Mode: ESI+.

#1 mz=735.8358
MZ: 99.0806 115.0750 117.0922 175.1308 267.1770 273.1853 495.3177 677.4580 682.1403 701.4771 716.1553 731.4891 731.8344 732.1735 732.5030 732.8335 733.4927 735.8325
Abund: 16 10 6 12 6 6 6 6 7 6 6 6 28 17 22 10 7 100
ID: Low-mass fragments fit 115.0750 C6H11O2+, 99.0806 C6H11O+. Retention time: 9.7 min.

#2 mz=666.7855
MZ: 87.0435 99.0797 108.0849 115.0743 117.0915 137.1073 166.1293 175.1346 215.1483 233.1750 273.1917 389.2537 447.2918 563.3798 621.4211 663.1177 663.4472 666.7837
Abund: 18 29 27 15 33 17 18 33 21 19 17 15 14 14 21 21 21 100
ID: Low-mass fragments fit 137.1073 C8H13N2+, 117.0915 C6H13O2+, 87.0435 C4H7O2+. Retention time: 9.5 min.

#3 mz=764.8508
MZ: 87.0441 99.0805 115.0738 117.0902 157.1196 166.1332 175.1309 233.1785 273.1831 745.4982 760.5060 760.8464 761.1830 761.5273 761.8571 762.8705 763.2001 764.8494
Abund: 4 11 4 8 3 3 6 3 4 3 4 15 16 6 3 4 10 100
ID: Low-mass fragments fit 99.0805 C6H11O+, 87.0441 C4H7O2+. Retention time: 9.6 min.

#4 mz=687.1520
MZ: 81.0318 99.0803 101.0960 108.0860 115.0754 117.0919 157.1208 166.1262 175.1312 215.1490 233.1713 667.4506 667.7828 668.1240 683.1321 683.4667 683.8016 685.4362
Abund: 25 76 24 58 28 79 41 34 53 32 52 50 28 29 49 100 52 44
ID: Low-mass fragments fit 115.0754 C6H11O2+, 101.0960 C6H13O+, 99.0803 C6H11O+. Retention time: 9.6 min.

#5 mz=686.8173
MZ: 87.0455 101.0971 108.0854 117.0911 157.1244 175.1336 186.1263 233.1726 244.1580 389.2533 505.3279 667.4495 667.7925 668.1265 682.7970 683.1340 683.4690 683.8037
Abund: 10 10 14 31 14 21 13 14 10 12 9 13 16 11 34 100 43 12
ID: Low-mass fragments fit 117.0911 C6H13O2+. Retention time: 9.6 min.

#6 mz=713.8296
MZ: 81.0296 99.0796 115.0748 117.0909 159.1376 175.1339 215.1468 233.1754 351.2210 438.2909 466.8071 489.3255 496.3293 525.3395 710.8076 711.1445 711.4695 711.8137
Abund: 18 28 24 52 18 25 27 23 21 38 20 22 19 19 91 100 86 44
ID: Low-mass fragments fit 117.0909 C6H13O2+. Retention time: 9.8 min.

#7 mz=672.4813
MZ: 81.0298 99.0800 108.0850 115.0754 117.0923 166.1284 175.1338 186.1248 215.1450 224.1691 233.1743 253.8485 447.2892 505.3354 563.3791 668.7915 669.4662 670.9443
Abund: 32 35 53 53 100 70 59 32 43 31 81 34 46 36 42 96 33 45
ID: Low-mass fragments fit 115.0754 C6H11O2+. Retention time: 9.7 min.

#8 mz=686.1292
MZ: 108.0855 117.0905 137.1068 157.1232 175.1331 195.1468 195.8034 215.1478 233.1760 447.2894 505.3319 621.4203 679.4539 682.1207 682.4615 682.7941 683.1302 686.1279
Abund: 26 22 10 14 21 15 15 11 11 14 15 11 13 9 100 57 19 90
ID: Low-mass fragments fit 137.1068 C8H13N2+. Retention time: 9.7 min.

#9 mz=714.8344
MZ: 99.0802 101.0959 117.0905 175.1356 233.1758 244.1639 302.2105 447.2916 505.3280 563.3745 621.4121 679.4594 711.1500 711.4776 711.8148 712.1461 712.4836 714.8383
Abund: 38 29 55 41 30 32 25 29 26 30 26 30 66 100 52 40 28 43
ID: Low-mass fragments fit 101.0959 C6H13O+, 99.0802 C6H11O+. Retention time: 9.6 min.

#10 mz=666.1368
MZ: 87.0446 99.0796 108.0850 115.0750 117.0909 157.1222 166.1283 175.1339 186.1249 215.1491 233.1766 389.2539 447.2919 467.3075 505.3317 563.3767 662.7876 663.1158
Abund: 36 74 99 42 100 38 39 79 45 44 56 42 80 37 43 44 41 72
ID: Low-mass fragments fit 157.1222 C9H17O2+, 117.0909 C6H13O2+, 115.0750 C6H11O2+, 87.0446 C4H7O2+. Retention time: 9.5 min.

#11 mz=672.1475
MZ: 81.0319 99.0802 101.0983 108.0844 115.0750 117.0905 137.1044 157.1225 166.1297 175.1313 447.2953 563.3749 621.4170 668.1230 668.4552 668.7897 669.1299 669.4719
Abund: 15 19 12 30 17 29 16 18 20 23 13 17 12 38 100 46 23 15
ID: Low-mass fragments fit 157.1225 C9H17O2+, 99.0802 C6H11O+. Retention time: 9.7 min.

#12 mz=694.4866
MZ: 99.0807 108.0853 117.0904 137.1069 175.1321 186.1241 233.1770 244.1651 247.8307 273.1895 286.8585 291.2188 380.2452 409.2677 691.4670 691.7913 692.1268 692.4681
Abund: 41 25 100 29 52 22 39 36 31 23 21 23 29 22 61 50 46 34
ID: Low-mass fragments fit 137.1069 C8H13N2+, 99.0807 C6H11O+. Retention time: 9.6 min.

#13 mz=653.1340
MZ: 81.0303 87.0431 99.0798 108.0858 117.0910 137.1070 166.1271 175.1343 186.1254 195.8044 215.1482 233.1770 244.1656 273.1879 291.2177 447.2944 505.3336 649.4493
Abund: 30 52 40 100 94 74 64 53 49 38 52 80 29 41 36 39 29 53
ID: Low-mass fragments fit 137.1070 C8H13N2+, 117.0910 C6H13O2+. Retention time: 9.5 min.

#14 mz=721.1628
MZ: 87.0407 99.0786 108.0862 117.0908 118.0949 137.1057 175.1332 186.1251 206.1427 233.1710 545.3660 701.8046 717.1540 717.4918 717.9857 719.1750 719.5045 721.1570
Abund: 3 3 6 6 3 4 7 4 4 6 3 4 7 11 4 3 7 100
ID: Low-mass fragments fit 117.0908 C6H13O2+. Retention time: 9.8 min.

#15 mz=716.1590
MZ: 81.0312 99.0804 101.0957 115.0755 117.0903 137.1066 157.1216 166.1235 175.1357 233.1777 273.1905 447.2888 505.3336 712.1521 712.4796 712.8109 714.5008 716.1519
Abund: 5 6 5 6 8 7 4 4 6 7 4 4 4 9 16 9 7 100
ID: Low-mass fragments fit 115.0755 C6H11O2+, 101.0957 C6H13O+, 99.0804 C6H11O+. Retention time: 9.5 min.

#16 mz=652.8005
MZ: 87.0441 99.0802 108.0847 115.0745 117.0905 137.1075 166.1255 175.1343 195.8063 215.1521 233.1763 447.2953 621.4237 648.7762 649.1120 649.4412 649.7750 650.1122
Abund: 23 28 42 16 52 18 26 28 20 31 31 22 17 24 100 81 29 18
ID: Low-mass fragments fit 137.1075 C8H13N2+, 99.0802 C6H11O+, 87.0441 C4H7O2+. Retention time: 9.5 min.

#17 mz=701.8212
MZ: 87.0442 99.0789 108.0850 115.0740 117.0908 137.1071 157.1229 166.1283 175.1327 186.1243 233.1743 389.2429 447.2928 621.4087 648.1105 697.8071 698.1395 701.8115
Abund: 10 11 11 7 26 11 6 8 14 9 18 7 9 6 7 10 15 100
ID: Low-mass fragments fit 157.1229 C9H17O2+, 137.1071 C8H13N2+, 117.0908 C6H13O2+, 87.0442 C4H7O2+. Retention time: 9.6 min.

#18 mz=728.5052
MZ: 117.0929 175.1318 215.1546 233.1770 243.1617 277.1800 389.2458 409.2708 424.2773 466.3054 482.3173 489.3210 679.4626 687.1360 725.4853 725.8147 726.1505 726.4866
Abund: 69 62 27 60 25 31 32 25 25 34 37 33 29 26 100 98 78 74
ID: Unknown. Retention time: 9.8 min.

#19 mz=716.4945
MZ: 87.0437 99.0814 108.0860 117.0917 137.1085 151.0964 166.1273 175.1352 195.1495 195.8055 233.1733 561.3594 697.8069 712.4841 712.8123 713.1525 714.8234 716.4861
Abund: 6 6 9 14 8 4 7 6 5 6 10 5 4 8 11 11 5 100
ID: Low-mass fragments fit 151.0964 C6H15O4+, 87.0437 C4H7O2+. Retention time: 9.5 min.

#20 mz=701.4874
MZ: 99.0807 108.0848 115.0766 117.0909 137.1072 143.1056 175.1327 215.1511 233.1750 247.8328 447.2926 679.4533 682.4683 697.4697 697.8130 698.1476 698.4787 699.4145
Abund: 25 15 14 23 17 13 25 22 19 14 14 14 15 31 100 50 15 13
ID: Low-mass fragments fit 137.1072 C8H13N2+, 117.0909 C6H13O2+, 99.0807 C6H11O+. Retention time: 9.5 min.

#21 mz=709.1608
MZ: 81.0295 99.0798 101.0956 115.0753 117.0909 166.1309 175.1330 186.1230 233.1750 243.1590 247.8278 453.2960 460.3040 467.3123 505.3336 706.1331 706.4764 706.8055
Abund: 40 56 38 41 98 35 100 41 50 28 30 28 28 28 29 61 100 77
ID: Low-mass fragments fit 117.0909 C6H13O2+, 115.0753 C6H11O2+. Retention time: 9.5 min.

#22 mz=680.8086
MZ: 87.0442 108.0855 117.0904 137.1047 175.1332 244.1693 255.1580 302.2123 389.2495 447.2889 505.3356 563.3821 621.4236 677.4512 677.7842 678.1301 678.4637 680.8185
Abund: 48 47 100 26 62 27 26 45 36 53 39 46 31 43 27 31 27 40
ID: Low-mass fragments fit 87.0442 C4H7O2+. Retention time: 9.5 min.

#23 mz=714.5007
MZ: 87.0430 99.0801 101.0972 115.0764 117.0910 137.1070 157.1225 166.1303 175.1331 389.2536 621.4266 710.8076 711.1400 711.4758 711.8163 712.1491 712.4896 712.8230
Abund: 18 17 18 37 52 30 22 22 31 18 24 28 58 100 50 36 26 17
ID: Low-mass fragments fit 157.1225 C9H17O2+, 137.1070 C8H13N2+, 117.0910 C6H13O2+, 99.0801 C6H11O+. Retention time: 9.6 min.

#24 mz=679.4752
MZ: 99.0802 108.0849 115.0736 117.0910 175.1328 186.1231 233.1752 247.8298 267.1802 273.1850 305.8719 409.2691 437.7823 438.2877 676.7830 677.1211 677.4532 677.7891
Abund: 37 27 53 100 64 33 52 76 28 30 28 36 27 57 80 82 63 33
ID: Low-mass fragments fit 117.0910 C6H13O2+, 99.0802 C6H11O+. Retention time: 9.7 min.

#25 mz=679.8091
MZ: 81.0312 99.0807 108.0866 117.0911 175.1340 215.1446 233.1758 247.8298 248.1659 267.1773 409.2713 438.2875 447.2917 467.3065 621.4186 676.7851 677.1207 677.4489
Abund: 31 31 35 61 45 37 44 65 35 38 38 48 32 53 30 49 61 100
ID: Low-mass fragments fit 117.0911 C6H13O2+, 99.0807 C6H11O+. Retention time: 9.7 min.
